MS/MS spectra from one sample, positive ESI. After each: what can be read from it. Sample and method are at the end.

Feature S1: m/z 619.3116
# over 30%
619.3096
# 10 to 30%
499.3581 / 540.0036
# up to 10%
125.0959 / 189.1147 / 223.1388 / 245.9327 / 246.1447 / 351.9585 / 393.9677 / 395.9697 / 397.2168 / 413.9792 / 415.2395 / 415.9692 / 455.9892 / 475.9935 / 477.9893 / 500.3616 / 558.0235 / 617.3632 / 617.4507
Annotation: No annotation. It comes off at 5.9 min.

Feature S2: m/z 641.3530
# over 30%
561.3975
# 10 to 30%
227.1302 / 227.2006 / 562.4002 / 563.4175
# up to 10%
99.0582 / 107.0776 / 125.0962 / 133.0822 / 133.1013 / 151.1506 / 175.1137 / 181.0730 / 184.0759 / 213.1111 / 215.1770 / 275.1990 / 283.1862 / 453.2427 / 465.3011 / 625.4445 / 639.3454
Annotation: Losses from the precursor: SO3 to 561.3975. It comes off at 5.9 min.

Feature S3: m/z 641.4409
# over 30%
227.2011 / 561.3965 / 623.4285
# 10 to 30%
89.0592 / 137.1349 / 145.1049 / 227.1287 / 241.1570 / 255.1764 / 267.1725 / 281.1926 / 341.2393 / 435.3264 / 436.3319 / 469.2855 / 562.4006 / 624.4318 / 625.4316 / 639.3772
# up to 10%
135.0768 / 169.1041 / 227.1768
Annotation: Losses from the precursor: H2O to 623.4285. Small ions: 89.0592 C4H9O2+. It comes off at 5.9 min.

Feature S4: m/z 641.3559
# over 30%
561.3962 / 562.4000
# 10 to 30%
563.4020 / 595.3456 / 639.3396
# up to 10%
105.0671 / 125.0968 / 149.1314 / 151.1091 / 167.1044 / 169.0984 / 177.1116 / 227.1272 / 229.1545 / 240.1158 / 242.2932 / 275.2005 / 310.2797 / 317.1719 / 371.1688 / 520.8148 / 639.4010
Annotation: Small ions: 125.0968 C8H13O+. It comes off at 6.1 min.

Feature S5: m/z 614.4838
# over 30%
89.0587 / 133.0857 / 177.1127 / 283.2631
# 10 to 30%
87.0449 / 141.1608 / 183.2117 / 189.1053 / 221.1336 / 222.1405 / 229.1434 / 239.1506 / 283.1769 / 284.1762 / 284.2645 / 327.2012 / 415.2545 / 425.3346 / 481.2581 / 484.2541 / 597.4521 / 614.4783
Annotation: Likely formula C31H64O10 ([M+NH4]+, ion C31H68NO10+). Estimated probability 0.74. It comes off at 6.5 min.
Chance of each structure for C31H64O10 [M+NH4]+: 0.34 CCCCCCCCCCCCCOCCOCCOCCOCCOCCOCCOCCOCCOCCO | 0.66 not listed
Peaks: 614.4783 = C31H68NO10+ (precursor) | 415.2545 = C18H39O10+ | 327.2012 = C14H31O8+ | 284.1762 = C19H24O2+• | 283.2631 = C18H35O2+ | 283.1769 = C12H27O7+ | 239.1506 = C10H23O6+ | 229.1434 = C12H21O4+ | 222.1405 = C17H18+• | 221.1336 = C17H17+ | 183.2117 = C13H27+ | 89.0587 = C4H9O2+ | 87.0449 = C4H7O2+

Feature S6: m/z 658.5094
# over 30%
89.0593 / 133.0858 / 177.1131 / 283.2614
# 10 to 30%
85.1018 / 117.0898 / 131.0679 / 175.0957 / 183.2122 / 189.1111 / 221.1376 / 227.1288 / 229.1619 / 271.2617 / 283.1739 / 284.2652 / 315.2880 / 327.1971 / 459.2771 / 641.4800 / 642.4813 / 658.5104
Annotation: [M+NH4]+ of C33H68O11; a weak lead is C13-Alcohol-10-ethoxylate, CCCCCCCCCCCCCOCCOCCOCCOCCOCCOCCOCCOCCOCCOCCO or something close to it. Likely class: Organooxygen compounds. Estimated probability 0.51. It comes off at 6.6 min.
Chance of each structure for C33H68O11 [M+NH4]+: 0.36 C13-Alcohol-10-ethoxylate, CCCCCCCCCCCCCOCCOCCOCCOCCOCCOCCOCCOCCOCCOCCO | 0.05 CC(C)CCCCCCCCCCOCCOCCOCCOCCOCCOCCOCCOCCOCCOCCO | 0.04 CCCCCCCCCCCC(C)OCCOCCOCCOCCOCCOCCOCCOCCOCCOCCO | 0.55 not listed
Peaks: 658.5104 = C33H72NO11+ (precursor) | 642.4813 = C32H68NO11+ | 641.4800 = C33H69O11+ | 327.1971 = C21H27O3+ | 315.2880 = C19H39O3+ | 283.2614 = C18H35O2+ | 283.1739 = C12H27O7+ | 271.2617 = C17H35O2+ | 227.1288 = C12H19O4+ | 221.1376 = C10H21O5+ | 189.1111 = C9H17O4+ | 175.0957 = C8H15O4+ | 89.0593 = C4H9O2+ | 85.1018 = C6H13+

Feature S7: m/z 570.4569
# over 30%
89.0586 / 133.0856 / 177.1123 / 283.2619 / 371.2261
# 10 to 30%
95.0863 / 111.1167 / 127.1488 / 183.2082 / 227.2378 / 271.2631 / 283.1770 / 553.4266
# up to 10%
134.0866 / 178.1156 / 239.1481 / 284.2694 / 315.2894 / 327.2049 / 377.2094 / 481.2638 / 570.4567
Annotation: Likely formula C29H60O9 ([M+NH4]+, ion C29H64NO9+). Likely class: Organooxygen compounds. Estimated probability 0.71. It comes off at 6.7 min.
Chance of each structure for C29H60O9 [M+NH4]+: 0.11 CCCCCCCCCCCCCOCCOCCOCCOCCOCCOCCOCCOCCO | 0.05 CC(C)CCCCCCCCCCOCCOCCOCCOCCOCCOCCOCCOCCO | 0.84 not listed
Peaks: 570.4567 = C29H64NO9+ (precursor) | 371.2261 = C16H35O9+ | 283.2619 = C18H35O2+ | 283.1770 = C12H27O7+ | 271.2631 = C17H35O2+ | 239.1481 = C10H23O6+ | 227.2378 = C15H31O+ | 127.1488 = C9H19+ | 111.1167 = C8H15+ | 95.0863 = C7H11+

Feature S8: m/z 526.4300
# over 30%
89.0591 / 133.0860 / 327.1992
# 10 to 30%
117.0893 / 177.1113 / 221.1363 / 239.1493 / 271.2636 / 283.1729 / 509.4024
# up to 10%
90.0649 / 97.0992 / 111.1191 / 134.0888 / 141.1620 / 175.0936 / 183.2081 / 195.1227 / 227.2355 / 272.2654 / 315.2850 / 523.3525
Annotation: Best ion formula, uncertain: C27H60NO8+. Estimated probability 0.63. It comes off at 6.7 min.
Chance of each structure for C27H56O8 [M+NH4]+: 0.08 CCCCCCCCCCCCCOCCOCCOCCOCCOCCOCCOCCO | 0.04 CC(C)CCCCCCCCCCOCCOCCOCCOCCOCCOCCOCCO | 0.88 not listed
Peaks: 509.4024 = C27H57O8+ | 271.2636 = C17H35O2+ | 239.1493 = C10H23O6+ | 195.1227 = C8H19O5+

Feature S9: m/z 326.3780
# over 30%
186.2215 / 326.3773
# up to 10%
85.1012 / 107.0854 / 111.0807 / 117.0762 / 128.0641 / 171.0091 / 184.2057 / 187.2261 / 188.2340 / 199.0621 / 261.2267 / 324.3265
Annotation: [M]+ of C22H48N; a weak lead is Didecyl-dimethylammonium, CCCCCCCCCC[N+](C)(C)CCCCCCCCCC or something close to it. Likely class: Organonitrogen compounds. This scan alone may not settle the call. Estimated probability 0.53. It comes off at 6.8 min.
Chance of each structure for C22H48N [M]+: 0.53 Didecyl-dimethylammonium, CCCCCCCCCC[N+](C)(C)CCCCCCCCCC | 0.04 decyl-dimethyl-(8-methylnonyl)azanium, CCCCCCCCCC[N+](C)(C)CCCCCCCC(C)C | 0.43 not listed
Peaks: 326.3773 = C22H48N+ (precursor) | 186.2215 = C12H28N+ | 184.2057 = C12H26N+

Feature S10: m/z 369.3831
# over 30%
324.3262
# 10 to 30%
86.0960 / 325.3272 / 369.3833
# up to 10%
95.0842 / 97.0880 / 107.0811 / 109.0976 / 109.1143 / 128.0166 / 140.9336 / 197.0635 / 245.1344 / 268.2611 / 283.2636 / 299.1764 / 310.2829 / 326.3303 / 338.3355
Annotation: Ion formula C23H49N2O+; adduct and structure open. This scan alone may not settle the call. Estimated probability 0.98. It comes off at 7.0 min.
Chance of each structure for C23H48N2O [M+H]+: 0.19 Stearamidopropyl dimethylamine, CCCCCCCCCCCCCCCCCC(=O)NCCCN(C)C | 0.10 N-[3-(dimethylamino)propyl]-16-methylheptadecanamide, CC(C)CCCCCCCCCCCCCCC(=O)NCCCN(C)C | 0.71 not listed
Peaks: 369.3833 = C23H49N2O+ (precursor) | 324.3262 = C21H42NO+ | 86.0960 = C5H12N+

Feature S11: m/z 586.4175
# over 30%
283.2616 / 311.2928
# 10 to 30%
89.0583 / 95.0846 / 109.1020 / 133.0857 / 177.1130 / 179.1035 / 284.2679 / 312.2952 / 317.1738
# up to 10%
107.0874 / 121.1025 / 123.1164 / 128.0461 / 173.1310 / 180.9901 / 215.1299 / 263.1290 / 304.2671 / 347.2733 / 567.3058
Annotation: Small ions: 123.1164 C9H15+, 109.1020 C8H13+. It comes off at 7.3 min.

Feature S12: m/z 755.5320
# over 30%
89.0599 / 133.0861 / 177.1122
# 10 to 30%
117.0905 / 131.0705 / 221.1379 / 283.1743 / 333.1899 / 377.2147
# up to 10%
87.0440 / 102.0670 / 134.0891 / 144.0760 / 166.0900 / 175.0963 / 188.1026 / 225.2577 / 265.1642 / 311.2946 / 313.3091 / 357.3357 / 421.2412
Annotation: Formula candidates: C42H75O11+, score 0.12. Small ions: 144.0760 C5H10N3O2+, 89.0599 C4H9O2+, 87.0440 C4H7O2+. Often a marker: 89.0599 (polyethylene glycol unit); isomers are possible. It comes off at 7.4 min.

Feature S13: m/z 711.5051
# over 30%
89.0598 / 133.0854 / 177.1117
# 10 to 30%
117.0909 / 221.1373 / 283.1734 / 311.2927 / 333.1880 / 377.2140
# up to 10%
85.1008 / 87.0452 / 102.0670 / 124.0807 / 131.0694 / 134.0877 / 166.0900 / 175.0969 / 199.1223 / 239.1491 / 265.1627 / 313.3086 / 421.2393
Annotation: Small ions: 89.0598 C4H9O2+, 85.1008 C6H13+. Often a marker: 89.0598 (polyethylene glycol unit); isomers are possible. It comes off at 7.5 min.

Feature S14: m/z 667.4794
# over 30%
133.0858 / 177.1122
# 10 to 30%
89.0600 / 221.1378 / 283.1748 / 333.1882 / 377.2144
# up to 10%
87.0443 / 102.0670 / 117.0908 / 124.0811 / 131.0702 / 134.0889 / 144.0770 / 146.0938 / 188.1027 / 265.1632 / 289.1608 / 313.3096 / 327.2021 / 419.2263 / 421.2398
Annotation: Small ions: 89.0600 C4H9O2+, 87.0443 C4H7O2+. Often a marker: 89.0600 (polyethylene glycol unit); isomers are possible. It comes off at 7.5 min.

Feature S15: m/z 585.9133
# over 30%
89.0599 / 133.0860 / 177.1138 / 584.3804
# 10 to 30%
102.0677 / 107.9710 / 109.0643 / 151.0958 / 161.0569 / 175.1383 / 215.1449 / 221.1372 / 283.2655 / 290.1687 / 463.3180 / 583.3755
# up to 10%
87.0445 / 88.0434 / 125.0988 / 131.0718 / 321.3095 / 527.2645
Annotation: Small ions: 89.0599 C4H9O2+, 87.0445 C4H7O2+. Often a marker: 89.0599 (polyethylene glycol unit); isomers are possible. It comes off at 7.5 min.

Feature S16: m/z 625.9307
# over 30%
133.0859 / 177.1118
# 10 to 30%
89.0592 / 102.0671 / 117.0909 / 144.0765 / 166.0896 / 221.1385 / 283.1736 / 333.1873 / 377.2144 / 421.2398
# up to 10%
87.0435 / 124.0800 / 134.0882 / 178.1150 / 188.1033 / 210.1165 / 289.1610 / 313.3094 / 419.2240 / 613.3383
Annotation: Small ions: 144.0765 C5H10N3O2+, 89.0592 C4H9O2+, 87.0435 C4H7O2+. Often a marker: 89.0592 (polyethylene glycol unit); isomers are possible. It comes off at 7.5 min.

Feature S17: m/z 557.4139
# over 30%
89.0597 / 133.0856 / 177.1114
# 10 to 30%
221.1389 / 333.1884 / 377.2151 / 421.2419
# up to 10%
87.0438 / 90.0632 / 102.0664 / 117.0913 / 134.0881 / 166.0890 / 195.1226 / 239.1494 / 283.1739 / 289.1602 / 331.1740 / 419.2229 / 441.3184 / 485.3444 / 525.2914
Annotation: Small ions: 89.0597 C4H9O2+, 87.0438 C4H7O2+. Often a marker: 89.0597 (polyethylene glycol unit); isomers are possible. It comes off at 7.6 min.

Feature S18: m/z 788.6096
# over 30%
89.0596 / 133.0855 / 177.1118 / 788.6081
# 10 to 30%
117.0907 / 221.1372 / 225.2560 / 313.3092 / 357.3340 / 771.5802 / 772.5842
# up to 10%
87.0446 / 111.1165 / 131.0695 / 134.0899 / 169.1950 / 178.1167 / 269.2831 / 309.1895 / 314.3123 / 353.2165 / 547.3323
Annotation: [M+NH4]+ of C40H82O13; a weak lead is CCCCCCCCCCCCCCCCOCCOCCOCCOCCOCCOCCOCCOCCOCCOCCOCCOCCO or something close to it. Estimated probability 0.51. It comes off at 7.7 min.
Chance of each structure for C40H82O13 [M+NH4]+: 0.38 CCCCCCCCCCCCCCCCOCCOCCOCCOCCOCCOCCOCCOCCOCCOCCOCCOCCO | 0.05 CCCCCCCCC(CCCCCC)COCCOCCOCCOCCOCCOCCOCCOCCOCCOCCOCCOCCO | 0.04 CCCCCCCCCCCCC(CC)COCCOCCOCCOCCOCCOCCOCCOCCOCCOCCOCCOCCO | 0.53 not listed
Peaks: 788.6081 = C40H86NO13+ (precursor) | 771.5802 = C40H83O13+ | 547.3323 = C24H51O13+ | 353.2165 = C16H33O8+ | 313.3092 = C20H41O2+ | 309.1895 = C14H29O7+ | 269.2831 = C18H37O+ | 221.1372 = C10H21O5+ | 169.1950 = C12H25+ | 131.0695 = C6H11O3+ | 117.0907 = C6H13O2+ | 111.1165 = C8H15+ | 89.0596 = C4H9O2+ | 87.0446 = C4H7O2+

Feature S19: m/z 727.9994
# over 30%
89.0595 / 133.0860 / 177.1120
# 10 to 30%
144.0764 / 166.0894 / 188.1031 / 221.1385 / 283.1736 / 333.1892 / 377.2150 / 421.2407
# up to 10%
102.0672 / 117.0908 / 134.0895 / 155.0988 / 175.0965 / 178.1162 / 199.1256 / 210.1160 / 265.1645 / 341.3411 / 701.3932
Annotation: Small ions: 144.0764 C5H10N3O2+, 89.0595 C4H9O2+. Often a marker: 89.0595 (polyethylene glycol unit); isomers are possible. It comes off at 8.0 min.

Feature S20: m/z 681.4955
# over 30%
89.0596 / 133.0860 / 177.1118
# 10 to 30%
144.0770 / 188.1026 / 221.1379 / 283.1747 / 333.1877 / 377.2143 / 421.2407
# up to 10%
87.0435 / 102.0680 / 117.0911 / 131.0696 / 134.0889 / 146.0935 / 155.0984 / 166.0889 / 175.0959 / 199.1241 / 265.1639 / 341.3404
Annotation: Small ions: 89.0596 C4H9O2+, 87.0435 C4H7O2+. Often a marker: 89.0596 (polyethylene glycol unit); isomers are possible. It comes off at 8.1 min.

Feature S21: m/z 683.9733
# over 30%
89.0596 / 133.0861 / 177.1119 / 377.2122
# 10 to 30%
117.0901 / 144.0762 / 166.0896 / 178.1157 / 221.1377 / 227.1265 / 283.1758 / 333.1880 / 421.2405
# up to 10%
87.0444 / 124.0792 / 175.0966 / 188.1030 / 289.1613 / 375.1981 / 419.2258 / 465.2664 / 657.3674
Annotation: Small ions: 144.0762 C5H10N3O2+, 89.0596 C4H9O2+, 87.0444 C4H7O2+. Often a marker: 89.0596 (polyethylene glycol unit); isomers are possible. It comes off at 8.1 min.

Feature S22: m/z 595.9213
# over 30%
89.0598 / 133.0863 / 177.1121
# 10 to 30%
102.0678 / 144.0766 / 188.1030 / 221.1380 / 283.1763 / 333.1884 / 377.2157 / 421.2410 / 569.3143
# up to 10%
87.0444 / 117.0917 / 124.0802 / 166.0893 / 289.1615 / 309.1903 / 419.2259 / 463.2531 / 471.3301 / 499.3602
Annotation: Small ions: 117.0917 C6H13O2+, 89.0598 C4H9O2+, 87.0444 C4H7O2+. Often a marker: 89.0598 (polyethylene glycol unit); isomers are possible. It comes off at 8.1 min.

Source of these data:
Organism: Homo sapiens
Acquired on: maXis
Preparation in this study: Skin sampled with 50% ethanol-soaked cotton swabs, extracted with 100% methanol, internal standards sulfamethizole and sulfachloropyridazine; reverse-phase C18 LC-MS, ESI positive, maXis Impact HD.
This injection: clinical group: transplant recipients, chronic illness; extract: methanol 100%; side: Right; treatment: immunosuppressant therapy after organ transplant; method: reverse phase C18, ESI positive, maXis Impact HD; material: hand skin swab; time: clinic visit
Data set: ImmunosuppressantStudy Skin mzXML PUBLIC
